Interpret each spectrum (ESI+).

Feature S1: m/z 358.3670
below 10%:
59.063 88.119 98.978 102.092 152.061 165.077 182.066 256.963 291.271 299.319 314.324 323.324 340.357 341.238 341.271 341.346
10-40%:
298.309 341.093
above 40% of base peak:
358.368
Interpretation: Best ion formula, uncertain: C22H48NO2+. Elutes at 221 s.

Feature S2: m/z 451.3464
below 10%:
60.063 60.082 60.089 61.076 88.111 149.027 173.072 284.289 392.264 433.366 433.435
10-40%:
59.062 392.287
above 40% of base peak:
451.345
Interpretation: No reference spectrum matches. No formula scored well. By mass alone: 88.111 C5H14N+, 61.076 C2H9N2+. Elutes at 224 s.

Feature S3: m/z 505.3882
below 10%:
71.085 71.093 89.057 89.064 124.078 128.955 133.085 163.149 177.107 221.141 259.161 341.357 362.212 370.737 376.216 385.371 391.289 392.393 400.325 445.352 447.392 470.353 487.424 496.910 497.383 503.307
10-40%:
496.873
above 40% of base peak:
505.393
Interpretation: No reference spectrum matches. No formula scored well. By mass alone: 163.149 C12H19+, 71.085 C5H11+. Elutes at 229 s.

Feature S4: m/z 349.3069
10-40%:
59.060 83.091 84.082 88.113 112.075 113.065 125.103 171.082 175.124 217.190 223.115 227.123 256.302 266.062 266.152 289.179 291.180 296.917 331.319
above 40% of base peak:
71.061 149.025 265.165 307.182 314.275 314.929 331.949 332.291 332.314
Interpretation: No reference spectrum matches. No formula scored well. By mass alone: 88.113 C5H14N+, 59.060 C2H7N2+. Elutes at 234 s.

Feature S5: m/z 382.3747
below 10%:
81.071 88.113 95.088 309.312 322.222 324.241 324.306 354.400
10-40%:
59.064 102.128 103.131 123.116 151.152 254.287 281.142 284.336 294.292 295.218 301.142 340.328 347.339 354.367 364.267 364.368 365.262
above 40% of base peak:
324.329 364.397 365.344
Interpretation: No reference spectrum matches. No formula scored well. Mass differences fit H2O + NH3 to 347.339, C3H6 to 340.328. By mass alone: 123.116 C9H15+, 102.128 C6H16N+. Elutes at 235 s.

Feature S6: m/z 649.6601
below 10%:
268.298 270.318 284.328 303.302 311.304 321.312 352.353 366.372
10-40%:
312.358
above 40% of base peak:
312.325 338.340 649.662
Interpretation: Best ion formula, uncertain: C42H85N2O2+. Elutes at 270 s.

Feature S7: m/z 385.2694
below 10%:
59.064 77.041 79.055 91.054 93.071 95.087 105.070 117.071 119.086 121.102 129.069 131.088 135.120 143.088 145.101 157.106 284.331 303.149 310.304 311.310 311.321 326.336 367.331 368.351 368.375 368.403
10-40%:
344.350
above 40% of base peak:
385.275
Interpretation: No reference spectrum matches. No formula scored well. By mass alone: 145.101 C11H13+, 129.069 C10H9+, 121.102 C9H13+, 105.070 C8H9+, 91.054 C7H7+. Elutes at 273 s.

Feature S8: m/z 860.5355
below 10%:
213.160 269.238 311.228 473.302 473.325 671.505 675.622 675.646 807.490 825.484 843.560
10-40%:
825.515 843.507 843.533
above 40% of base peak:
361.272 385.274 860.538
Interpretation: Best ion formula, uncertain: C46H80NNaO10P+. This ion alone may not settle the call. Elutes at 281 s.

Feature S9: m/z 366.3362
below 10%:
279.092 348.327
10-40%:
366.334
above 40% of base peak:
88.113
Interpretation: Best ion formula, uncertain: C23H44NO2+. This ion alone may not settle the call. Elutes at 282 s.

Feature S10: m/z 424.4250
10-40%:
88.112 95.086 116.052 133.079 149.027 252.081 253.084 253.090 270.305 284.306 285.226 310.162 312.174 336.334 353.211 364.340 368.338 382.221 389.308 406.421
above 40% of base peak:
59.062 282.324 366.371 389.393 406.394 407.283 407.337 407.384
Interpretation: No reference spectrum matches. No formula scored well. By mass alone: 88.112 C5H14N+. Elutes at 290 s.

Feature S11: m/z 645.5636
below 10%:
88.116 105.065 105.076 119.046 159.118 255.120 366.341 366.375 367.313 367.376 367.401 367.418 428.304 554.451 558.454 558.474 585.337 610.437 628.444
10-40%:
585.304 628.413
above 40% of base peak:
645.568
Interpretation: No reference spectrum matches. No formula scored well. By mass alone: 159.118 C12H15+, 105.065 C3H9N2O2+. Elutes at 296 s.

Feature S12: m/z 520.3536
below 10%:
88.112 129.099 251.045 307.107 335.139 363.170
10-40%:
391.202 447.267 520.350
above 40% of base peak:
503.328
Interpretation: Ion C30H51NO4P+, likely [M+NH4]+ of C30H47O4P; structure open. Elutes at 306 s.
Chance of each structure for C30H47O4P [M+NH4]+: bis(2,4-ditert-butylphenyl) ethyl phosphate, CCOP(=O)(Oc1ccc(C(C)(C)C)cc1C(C)(C)C)Oc1ccc(C(C)(C)C)cc1C(C)(C)C: 0.46; bis(4-nonylphenyl) hydrogen phosphate, CCCCCCCCCc1ccc(OP(=O)(O)Oc2ccc(CCCCCCCCC)cc2)cc1: 0.04; something else: 0.50

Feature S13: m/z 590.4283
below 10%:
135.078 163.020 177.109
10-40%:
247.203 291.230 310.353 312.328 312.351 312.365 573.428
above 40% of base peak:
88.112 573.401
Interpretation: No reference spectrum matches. No formula scored well. Mass differences fit NH3 to 573.401. By mass alone: 88.112 C5H14N+. Elutes at 307 s.

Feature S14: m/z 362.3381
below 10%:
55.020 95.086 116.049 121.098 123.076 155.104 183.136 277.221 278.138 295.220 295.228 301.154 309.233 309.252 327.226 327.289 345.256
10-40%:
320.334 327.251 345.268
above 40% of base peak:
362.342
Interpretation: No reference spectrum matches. No formula scored well. By mass alone: 116.049 C8H6N+, 95.086 C7H11+. Elutes at 310 s.

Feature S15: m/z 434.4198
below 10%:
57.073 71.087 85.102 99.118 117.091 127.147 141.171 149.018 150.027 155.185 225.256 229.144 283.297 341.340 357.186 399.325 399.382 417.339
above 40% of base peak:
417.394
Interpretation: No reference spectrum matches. No formula scored well. Mass differences fit NH3 to 417.394. Elutes at 311 s.

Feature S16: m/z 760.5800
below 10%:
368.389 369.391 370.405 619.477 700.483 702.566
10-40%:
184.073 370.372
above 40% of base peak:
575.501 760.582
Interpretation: Likely the lipid PC 34:1 (C42H82NO8P, [M+H]+). Elutes at 314 s.

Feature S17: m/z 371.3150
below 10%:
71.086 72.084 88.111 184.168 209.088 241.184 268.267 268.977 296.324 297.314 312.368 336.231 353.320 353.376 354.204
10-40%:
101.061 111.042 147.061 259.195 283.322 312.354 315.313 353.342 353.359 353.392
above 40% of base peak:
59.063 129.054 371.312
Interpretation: Composition C22H43O4+; not identified further. Elutes at 318 s.

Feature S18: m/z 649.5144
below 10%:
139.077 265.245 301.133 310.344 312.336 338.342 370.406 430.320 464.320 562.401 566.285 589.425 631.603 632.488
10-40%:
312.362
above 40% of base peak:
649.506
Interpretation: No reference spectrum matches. No formula scored well. Elutes at 319 s.

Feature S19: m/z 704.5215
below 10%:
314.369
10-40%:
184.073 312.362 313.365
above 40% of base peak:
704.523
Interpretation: Likely the lipid PC 30:1 (C38H74NO8P, [M+H]+). Elutes at 324 s.

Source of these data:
Organism: Mus musculus
Sample metadata: material: dorsal root ganglia; strain: C57BL/6; time: 24 weeks of age; treatment: high-fat diet
Dataset: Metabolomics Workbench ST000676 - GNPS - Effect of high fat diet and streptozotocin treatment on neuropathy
